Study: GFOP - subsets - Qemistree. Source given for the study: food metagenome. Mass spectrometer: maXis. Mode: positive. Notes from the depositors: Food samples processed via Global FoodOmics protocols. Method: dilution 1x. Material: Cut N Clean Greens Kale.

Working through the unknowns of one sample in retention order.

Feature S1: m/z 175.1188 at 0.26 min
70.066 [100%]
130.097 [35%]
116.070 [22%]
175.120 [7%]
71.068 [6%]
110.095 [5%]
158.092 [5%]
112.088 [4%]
Likely Arginine, NC(N)=NCCCC(N)C(=O)O (C6H14N4O2, [M+H]+).

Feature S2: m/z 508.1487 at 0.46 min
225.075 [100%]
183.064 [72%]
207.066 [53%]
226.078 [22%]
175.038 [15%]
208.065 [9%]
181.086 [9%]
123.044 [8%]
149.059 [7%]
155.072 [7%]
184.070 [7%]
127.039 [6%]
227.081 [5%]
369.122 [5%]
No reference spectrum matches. Formula: undetermined. Low-mass fragments fit 127.039 C6H7O3+, 123.044 C7H7O2+.

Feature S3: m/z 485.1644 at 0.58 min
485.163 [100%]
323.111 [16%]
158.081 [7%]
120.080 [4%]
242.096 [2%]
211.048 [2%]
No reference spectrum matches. Formula: undetermined. Neutral losses: C6H10O5 to 323.111. Low-mass fragments fit 158.081 C7H12NO3+.
